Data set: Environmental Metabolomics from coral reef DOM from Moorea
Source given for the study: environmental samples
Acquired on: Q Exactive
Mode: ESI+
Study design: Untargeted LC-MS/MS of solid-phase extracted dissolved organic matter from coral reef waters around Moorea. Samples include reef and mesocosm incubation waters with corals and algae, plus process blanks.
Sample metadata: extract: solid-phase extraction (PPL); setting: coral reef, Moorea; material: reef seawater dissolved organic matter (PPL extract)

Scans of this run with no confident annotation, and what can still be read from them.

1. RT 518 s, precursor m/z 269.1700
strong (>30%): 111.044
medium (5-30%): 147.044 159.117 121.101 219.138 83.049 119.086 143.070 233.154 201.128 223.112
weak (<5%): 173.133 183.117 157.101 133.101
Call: Low-mass fragments fit 121.101 C9H13+, 119.086 C9H11+, 83.049 C5H7O+.

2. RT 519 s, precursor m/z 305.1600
strong (>30%): 129.018 [C5H5O4+ (loss of C9H20O3)] 113.060 [C6H9O2+ (loss of C8H16O5)] 114.063 185.081 [C9H13O4+ (loss of C5H12O3)]
medium (5-30%): 157.013 [C6H5O5+ (loss of C8H20O2)] 139.003
weak (<5%): 147.029 [C5H7O5+ (loss of C9H18O2)]
Call: Tentatively 1,3-Dibutyl citrate, CCCCOC(=O)CC(O)(CC(=O)OCCCC)C(=O)O or a related isomer (C14H24O7, [M+H]+). Likely class: Carboxylic acids and derivatives. Estimated probability 0.51.
Chance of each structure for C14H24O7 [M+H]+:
  5-butoxy-3-butoxycarbonyl-3-hydroxy-5-oxopentanoic acid, CCCCOC(=O)CC(O)(CC(=O)O)C(=O)OCCCC, p=0.18
  1,3-Dibutyl citrate, CCCCOC(=O)CC(O)(CC(=O)OCCCC)C(=O)O, p=0.10
  CCCCOC(=O)CC(O)(CC(=O)OCC)C(=O)OCC, p=0.08
  other, p=0.64

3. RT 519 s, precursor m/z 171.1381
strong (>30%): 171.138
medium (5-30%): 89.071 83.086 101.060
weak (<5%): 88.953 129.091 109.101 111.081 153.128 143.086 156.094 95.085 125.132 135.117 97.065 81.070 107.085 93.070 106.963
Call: Likely formula C10H18O2 ([M+H]+, ion C10H19O2+).

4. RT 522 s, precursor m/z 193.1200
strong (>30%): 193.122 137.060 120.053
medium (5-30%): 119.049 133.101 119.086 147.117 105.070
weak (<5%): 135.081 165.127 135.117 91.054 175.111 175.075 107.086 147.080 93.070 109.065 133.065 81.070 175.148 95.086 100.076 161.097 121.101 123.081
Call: Low-mass fragments fit 147.080 C10H11O+, 135.081 C9H11O+, 119.086 C9H11+, 100.076 C5H10NO+, 95.086 C7H11+, 81.070 C6H9+.

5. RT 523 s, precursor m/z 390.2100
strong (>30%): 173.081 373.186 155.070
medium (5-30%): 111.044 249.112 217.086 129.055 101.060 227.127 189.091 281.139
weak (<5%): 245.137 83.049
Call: Low-mass fragments fit 173.081 C8H13O4+, 155.070 C8H11O3+, 129.055 C6H9O3+, 111.044 C6H7O2+, 101.060 C5H9O2+.

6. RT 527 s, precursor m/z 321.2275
strong (>30%): 171.138 [C10H19O2+ (loss of C6H14O4)]
weak (<5%): 303.159 107.086 [C8H11+] 159.117 [C12H15+ (loss of C4H18O6)]
Call: Likely formula C16H32O6 ([M+H]+, ion C16H33O6+). Estimated probability 0.78.
Chance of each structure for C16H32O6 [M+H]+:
  2-[2-[2-(2-hydroxyethoxy)ethoxy]ethoxy]ethyl octanoate, CCCCCCCC(=O)OCCOCCOCCOCCO, p=0.29
  CCCCC(CC)C(=O)OCCOCCOCCOCCO, p=0.17
  other, p=0.54

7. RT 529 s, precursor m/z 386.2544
strong (>30%): 207.102 [C12H15O3+ (loss of C8H21NO3)] 177.128 [C12H17O+ (*Cc1cc(C)c(O)c(C(C)(C)C)c1)] 87.044 [C4H7O2+] 121.065 [C8H9O+]
medium (5-30%): 263.164 313.164 [C16H25O6+ (*c1cc(CCC(=O)OCCOCCOCCO)cc(C)c1O)] 163.076 [C10H11O2+]
weak (<5%): 133.086
Call: [M+NH4]+ of C20H32O6, probably Cc1cc(CCC(=O)OCCOCCOCCO)cc(C(C)(C)C)c1O. Likely class: Benzene and substituted derivatives. Estimated probability 0.79.
Chance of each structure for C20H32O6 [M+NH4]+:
  Cc1cc(CCC(=O)OCCOCCOCCO)cc(C(C)(C)C)c1O, p=0.79
  other, p=0.21

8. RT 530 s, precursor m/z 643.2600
strong (>30%): 643.256 [precursor] 89.060 [C4H9O2+] 281.099 [C12H18NaO6+] 133.086
medium (5-30%): 195.063 [C8H12NaO4+] 87.044 [C4H7O2+] 367.137 [C16H24NaO8+] 177.113 [C8H17O4+] 453.174 [C20H30NaO10+ (loss of C8H14O5)] 385.147 [C16H26NaO9+] 117.091 [C6H13O2+] 299.110 [C12H20NaO7+] 539.206 80.055 213.074 [C8H14NaO5+] 102.068 99.044 [C5H7O2+] 124.081 471.183 [C20H32NaO11+ (loss of C8H12O4)] 131.070 [C6H11O3+] 557.219
weak (<5%): 447.345 221.139 [C10H21O5+] 113.060 [C6H9O2+]
Call: Likely formula C28H44O15 ([M+Na]+, ion C28H44NaO15+). Likely class: Carboxylic acids and derivatives. A better scan would help confirm this. Estimated probability 0.85.
Chance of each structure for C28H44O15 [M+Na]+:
  CC(O)CC(=O)OC(C)CC(=O)OC(C)CC(=O)OC(C)CC(=O)OC(C)CC(=O)OC(C)CC(=O)OC(C)CC(=O)O, p=0.43
  other, p=0.57

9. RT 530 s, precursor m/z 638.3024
strong (>30%): 155.070 [C8H11O3+]
medium (5-30%): 87.044 [C4H7O2+] 89.060 [C4H9O2+] 259.117 [C12H19O6+] 133.086 173.081 [C8H13O4+] 345.155 [C16H25O8+] 99.044 [C5H7O2+] 241.108 [C12H17O5+] 191.092 [C8H15O5+] 117.055 [C5H9O3+]
Call: [M+NH4]+ of C28H44O15, probably CC(O)CC(=O)OC(C)CC(=O)OC(C)CC(=O)OC(C)CC(=O)OC(C)CC(=O)OC(C)CC(=O)OC(C)CC(=O)O. Likely class: Carboxylic acids and derivatives. Estimated probability 0.72.
Chance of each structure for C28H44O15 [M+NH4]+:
  CC(O)CC(=O)OC(C)CC(=O)OC(C)CC(=O)OC(C)CC(=O)OC(C)CC(=O)OC(C)CC(=O)OC(C)CC(=O)O, p=0.72
  other, p=0.28

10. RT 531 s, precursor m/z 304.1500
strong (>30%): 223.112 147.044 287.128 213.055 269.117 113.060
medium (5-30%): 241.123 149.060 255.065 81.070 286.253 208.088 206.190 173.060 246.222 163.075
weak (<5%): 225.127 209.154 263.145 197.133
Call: Low-mass fragments fit 113.060 C6H9O2+, 81.070 C6H9+.

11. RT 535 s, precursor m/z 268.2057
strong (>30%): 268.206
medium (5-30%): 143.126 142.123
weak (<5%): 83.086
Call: Low-mass fragments fit 83.086 C6H11+.

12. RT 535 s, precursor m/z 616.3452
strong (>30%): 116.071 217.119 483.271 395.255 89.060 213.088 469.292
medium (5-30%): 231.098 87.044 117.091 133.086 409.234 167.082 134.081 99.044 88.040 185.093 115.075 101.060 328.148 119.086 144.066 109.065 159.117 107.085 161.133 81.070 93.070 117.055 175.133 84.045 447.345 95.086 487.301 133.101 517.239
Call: Low-mass fragments fit 167.082 C8H11N2O2+, 161.133 C12H17+, 159.117 C12H15+, 144.066 C6H10NO3+, 134.081 C5H12NO3+, 119.086 C9H11+, 117.091 C6H13O2+, 117.055 C5H9O3+, 116.071 C5H10NO2+, 115.075 C6H11O2+, 109.065 C7H9O+, 107.085 C8H11+, 101.060 C5H9O2+, 99.044 C5H7O2+, 95.086 C7H11+, 93.070 C7H9+, 89.060 C4H9O2+, 88.040 C3H6NO2+, 87.044 C4H7O2+, 84.045 C4H6NO+, 81.070 C6H9+. Formula candidates: C29H50N3O11+ (91% of fragment height).

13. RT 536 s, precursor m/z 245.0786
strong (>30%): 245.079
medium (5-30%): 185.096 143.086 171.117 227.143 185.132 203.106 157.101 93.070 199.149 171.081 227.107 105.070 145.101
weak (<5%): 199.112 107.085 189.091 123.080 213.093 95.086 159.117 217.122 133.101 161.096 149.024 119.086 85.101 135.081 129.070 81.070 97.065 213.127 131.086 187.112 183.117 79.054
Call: Ion formula probably C12H14NaO4+.

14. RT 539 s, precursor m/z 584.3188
strong (>30%): 185.092 [C8H13N2O3+] 296.124 [C13H18N3O5+]
medium (5-30%): 483.271 [C24H39N2O8+ (loss of C4H7NO2)] 213.087 [C9H13N2O4+] 251.103 [C12H15N2O4+] 363.229 [C20H31N2O4+] 179.143 [C12H19O+] 167.082 [C8H11N2O2+] 584.325 [precursor] 231.098 [C9H15N2O5+] 455.276 [C23H39N2O7+ (loss of C5H7NO3)] 280.190 [C16H26NO3+] 314.135 [C13H20N3O6+] 409.234 [C21H33N2O6+ (loss of C7H13NO4)] 155.082 [C7H11N2O2+] 161.133 [C12H17+] 203.103 [C8H15N2O4+] 168.066 [C8H10NO3+] 140.071 [C7H10NO2+]
weak (<5%): 102.055 [C4H8NO2+] 241.119 [C11H17N2O4+] 95.049 [C6H7O+] 89.060 [C4H9O2+] 130.050 [C5H8NO3+]
Call: Ion formula probably C28H46N3O10+. Estimated probability 0.64.

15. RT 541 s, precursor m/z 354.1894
strong (>30%): 354.190 [precursor] 267.120 [C12H20NaO5+ (loss of C4H9NO)]
medium (5-30%): 238.106 [C10H17NNaO4+ (loss of C6H12O2)] 336.268 178.047 [C7H9NNaO3+ (loss of C9H20O3)]
weak (<5%): 253.068 [C10H14NaO6+ (loss of C6H15N)] 305.176 319.190 337.165 309.130 259.134 [C16H19O3+ (loss of H10NNaO3)] 298.127 [C12H21NNaO6+ (loss of C4H8)] 277.144 [C16H21O4+ (loss of H8NNaO2)] 291.159 287.164 305.139 259.170 301.180 217.123 [C14H17O2+ (loss of C2H12NNaO4)] 173.133 [C13H17+ (loss of C3H12NNaO6)] 337.202 145.101 [C11H13+] 231.139 [C15H19O2+ (loss of CH10NNaO4)] 159.117 [C12H15+ (loss of C4H14NNaO6)] 193.048 [C8H10NaO4+ (loss of C8H19NO2)] 225.075 319.154 287.129 265.142 [C13H22NaO4+ (loss of C3H7NO2)] 157.102 [C12H13+ (loss of C4H16NNaO6)] 241.160 245.154 181.085 [C10H13O3+ (loss of C6H16NNaO3)] 93.070 [C7H9+] 107.086 [C8H11+] 291.194
Call: Likely formula C16H29NO6 ([M+Na]+, ion C16H29NNaO6+). Estimated probability 0.88.

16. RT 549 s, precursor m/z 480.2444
strong (>30%): 101.060 [C5H9O2+] 115.076 [C6H11O2+]
medium (5-30%): 157.013 [C6H5O5+] 139.003 285.132 129.018 [C5H5O4+]
Call: Likely formula C21H34O11 ([M+NH4]+, ion C21H38NO11+). Likely class: Carboxylic acids and derivatives. Estimated probability 0.73.
